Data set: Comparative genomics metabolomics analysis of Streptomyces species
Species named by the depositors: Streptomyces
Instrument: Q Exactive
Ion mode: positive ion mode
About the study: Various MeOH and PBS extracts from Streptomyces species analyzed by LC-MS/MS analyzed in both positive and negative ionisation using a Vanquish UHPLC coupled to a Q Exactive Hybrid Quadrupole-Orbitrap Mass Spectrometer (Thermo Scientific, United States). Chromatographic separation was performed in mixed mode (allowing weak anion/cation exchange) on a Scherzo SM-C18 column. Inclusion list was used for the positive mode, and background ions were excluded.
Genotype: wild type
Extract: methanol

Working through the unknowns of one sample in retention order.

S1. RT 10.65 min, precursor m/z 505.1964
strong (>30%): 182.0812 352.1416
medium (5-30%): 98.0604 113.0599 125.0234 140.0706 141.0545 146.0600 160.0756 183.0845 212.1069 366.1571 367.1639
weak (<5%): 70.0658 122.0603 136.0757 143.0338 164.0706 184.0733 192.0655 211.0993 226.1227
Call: Formula candidates: C28H29N2O7+ (88% of fragment height). Low-mass fragments fit 160.0756 C10H10NO+, 146.0600 C9H8NO+, 141.0545 C7H9O3+, 140.0706 C7H10NO2+, 125.0234 C6H5O3+, 113.0599 C6H9O2+, 98.0604 C5H8NO+.

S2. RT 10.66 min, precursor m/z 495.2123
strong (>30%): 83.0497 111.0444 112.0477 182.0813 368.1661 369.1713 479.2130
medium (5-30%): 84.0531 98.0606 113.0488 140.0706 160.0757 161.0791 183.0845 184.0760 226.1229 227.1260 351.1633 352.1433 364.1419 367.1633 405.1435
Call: Composition C27H31N2O7+; not identified further. A better scan would help confirm this.
Annotated peaks: 83.0497 C5H7O+; 98.0606 C5H8NO+; 111.0444 C6H7O2+; 140.0706 C7H10NO2+; 160.0757 C10H10NO+; 182.0813 C9H12NO3+; 184.0760 C12H10NO+; 226.1229 C15H16NO+; 352.1433 C20H20N2O4+•; 367.1633 C18H25NO7+•; 368.1661 C25H22NO2+; 369.1713 C22H25O5+

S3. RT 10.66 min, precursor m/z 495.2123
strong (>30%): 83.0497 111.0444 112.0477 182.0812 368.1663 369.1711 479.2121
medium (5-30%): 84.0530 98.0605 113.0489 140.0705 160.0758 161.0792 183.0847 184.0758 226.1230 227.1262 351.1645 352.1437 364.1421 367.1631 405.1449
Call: Composition C27H31N2O7+; not identified further. A better scan would help confirm this.
Annotated peaks: 83.0497 C5H7O+; 98.0605 C5H8NO+; 111.0444 C6H7O2+; 140.0705 C7H10NO2+; 160.0758 C10H10NO+; 182.0812 C9H12NO3+; 184.0758 C12H10NO+; 226.1230 C15H16NO+; 367.1631 C18H25NO7+•; 368.1663 C25H22NO2+; 369.1711 C22H25O5+; 405.1449 C23H21N2O5+ (loss of C4H10O2)

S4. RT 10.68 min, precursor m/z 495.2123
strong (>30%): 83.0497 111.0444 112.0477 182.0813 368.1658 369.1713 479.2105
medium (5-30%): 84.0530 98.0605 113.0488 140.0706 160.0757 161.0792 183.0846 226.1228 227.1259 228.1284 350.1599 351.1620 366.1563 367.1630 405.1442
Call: Composition C27H31N2O7+; not identified further. A better scan would help confirm this.
Annotated peaks: 83.0497 C5H7O+; 98.0605 C5H8NO+; 111.0444 C6H7O2+; 140.0706 C7H10NO2+; 160.0757 C10H10NO+; 182.0813 C9H12NO3+; 226.1228 C15H16NO+; 350.1599 C18H24NO6+; 366.1563 C18H24NO7+; 367.1630 C18H25NO7+•; 368.1658 C25H22NO2+; 369.1713 C22H25O5+; 405.1442 C23H21N2O5+ (loss of C4H10O2)

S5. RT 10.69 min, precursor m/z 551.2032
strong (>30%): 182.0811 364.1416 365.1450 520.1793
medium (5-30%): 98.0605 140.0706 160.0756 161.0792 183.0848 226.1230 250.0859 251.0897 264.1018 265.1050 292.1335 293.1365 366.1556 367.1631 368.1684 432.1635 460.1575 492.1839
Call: Low-mass fragments fit 160.0756 C10H10NO+, 140.0706 C7H10NO2+, 98.0605 C5H8NO+.

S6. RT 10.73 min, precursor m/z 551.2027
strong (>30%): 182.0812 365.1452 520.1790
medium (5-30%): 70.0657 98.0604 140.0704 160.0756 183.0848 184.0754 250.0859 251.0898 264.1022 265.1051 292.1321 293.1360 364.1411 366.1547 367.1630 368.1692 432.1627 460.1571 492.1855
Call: Low-mass fragments fit 160.0756 C10H10NO+, 98.0604 C5H8NO+, 70.0657 C4H8N+.

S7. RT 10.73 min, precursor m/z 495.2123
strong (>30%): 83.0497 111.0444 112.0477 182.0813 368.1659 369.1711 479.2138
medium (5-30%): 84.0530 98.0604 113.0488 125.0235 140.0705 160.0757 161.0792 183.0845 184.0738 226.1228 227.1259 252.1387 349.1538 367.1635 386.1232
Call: Composition C27H31N2O7+; not identified further. A better scan would help confirm this.
Annotated peaks: 83.0497 C5H7O+; 98.0604 C5H8NO+; 111.0444 C6H7O2+; 125.0235 C6H5O3+; 140.0705 C7H10NO2+; 160.0757 C10H10NO+; 182.0813 C9H12NO3+; 184.0738 C9H12O4+•; 226.1228 C15H16NO+; 252.1387 C17H18NO+; 349.1538 C18H23NO6+•; 367.1635 C18H25NO7+•; 368.1659 C25H22NO2+; 369.1711 C22H25O5+; 386.1232 C20H20NO7+

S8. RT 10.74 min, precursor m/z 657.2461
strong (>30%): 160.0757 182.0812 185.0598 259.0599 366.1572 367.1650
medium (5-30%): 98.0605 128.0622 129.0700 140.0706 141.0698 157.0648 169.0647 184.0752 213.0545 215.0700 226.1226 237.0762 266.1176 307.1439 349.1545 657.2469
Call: Low-mass fragments fit 160.0757 C10H10NO+, 157.0648 C11H9O+, 141.0698 C11H9+, 140.0706 C7H10NO2+, 129.0700 C10H9+, 98.0605 C5H8NO+.

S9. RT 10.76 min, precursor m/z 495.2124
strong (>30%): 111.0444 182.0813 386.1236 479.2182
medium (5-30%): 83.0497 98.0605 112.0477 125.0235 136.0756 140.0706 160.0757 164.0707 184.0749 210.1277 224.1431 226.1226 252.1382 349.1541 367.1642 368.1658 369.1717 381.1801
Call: Composition C27H31N2O7+; not identified further. A better scan would help confirm this.
Annotated peaks: 83.0497 C5H7O+; 98.0605 C5H8NO+; 111.0444 C6H7O2+; 125.0235 C6H5O3+; 136.0756 C8H10NO+; 140.0706 C7H10NO2+; 160.0757 C10H10NO+; 164.0707 C9H10NO2+; 182.0813 C9H12NO3+; 210.1277 C15H16N+; 224.1431 C16H18N+; 226.1226 C15H16NO+; 252.1382 C17H18NO+; 367.1642 C18H25NO7+•; 368.1658 C25H22NO2+; 386.1236 C20H20NO7+

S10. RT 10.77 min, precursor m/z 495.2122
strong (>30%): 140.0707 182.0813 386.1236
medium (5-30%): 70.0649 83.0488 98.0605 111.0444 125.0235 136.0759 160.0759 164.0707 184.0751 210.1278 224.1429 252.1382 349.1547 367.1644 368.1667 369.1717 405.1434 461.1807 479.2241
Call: Composition C27H31N2O7+; not identified further. A better scan would help confirm this.
Annotated peaks: 70.0649 C4H8N+; 83.0488 C5H7O+; 98.0605 C5H8NO+; 111.0444 C6H7O2+; 125.0235 C6H5O3+; 136.0759 C8H10NO+; 140.0707 C7H10NO2+; 160.0759 C10H10NO+; 164.0707 C9H10NO2+; 182.0813 C9H12NO3+; 210.1278 C15H16N+; 224.1429 C16H18N+; 252.1382 C17H18NO+; 349.1547 C21H21N2O3+; 367.1644 C18H25NO7+•; 386.1236 C20H20NO7+

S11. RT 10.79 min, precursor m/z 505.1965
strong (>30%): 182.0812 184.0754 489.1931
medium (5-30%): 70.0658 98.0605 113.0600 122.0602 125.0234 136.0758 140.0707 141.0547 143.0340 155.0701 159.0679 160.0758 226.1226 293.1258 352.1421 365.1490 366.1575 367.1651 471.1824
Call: Low-mass fragments fit 143.0340 C6H7O4+, 141.0547 C7H9O3+, 140.0707 C7H10NO2+, 136.0758 C8H10NO+, 125.0234 C6H5O3+, 122.0602 C7H8NO+, 113.0600 C6H9O2+, 98.0605 C5H8NO+.

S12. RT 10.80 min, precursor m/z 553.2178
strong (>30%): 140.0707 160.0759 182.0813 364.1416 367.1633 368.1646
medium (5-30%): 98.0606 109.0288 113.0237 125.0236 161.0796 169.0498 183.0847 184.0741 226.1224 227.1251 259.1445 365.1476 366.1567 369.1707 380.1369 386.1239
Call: Low-mass fragments fit 169.0498 C8H9O4+, 140.0707 C7H10NO2+, 125.0236 C6H5O3+, 113.0237 C5H5O3+, 109.0288 C6H5O2+, 98.0606 C5H8NO+.

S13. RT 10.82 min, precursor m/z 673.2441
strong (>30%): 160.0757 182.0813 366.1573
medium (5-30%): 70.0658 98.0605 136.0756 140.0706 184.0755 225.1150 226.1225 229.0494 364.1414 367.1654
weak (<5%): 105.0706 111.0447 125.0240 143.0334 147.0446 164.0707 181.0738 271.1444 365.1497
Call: Low-mass fragments fit 160.0757 C10H10NO+, 140.0706 C7H10NO2+, 136.0756 C8H10NO+, 98.0605 C5H8NO+.

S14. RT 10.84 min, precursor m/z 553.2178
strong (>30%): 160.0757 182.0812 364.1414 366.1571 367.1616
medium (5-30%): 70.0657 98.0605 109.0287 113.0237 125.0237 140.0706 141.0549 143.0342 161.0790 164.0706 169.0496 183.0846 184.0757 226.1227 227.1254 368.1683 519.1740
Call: Low-mass fragments fit 169.0496 C8H9O4+, 160.0757 C10H10NO+, 143.0342 C6H7O4+, 141.0549 C7H9O3+, 140.0706 C7H10NO2+, 125.0237 C6H5O3+, 113.0237 C5H5O3+, 109.0287 C6H5O2+, 98.0605 C5H8NO+, 70.0657 C4H8N+.

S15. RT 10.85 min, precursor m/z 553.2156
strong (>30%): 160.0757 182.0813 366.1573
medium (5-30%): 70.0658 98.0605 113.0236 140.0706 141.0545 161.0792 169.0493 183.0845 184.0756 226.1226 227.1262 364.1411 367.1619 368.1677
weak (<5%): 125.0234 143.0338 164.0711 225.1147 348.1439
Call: Low-mass fragments fit 160.0757 C10H10NO+, 141.0545 C7H9O3+, 140.0706 C7H10NO2+, 113.0236 C5H5O3+, 98.0605 C5H8NO+.
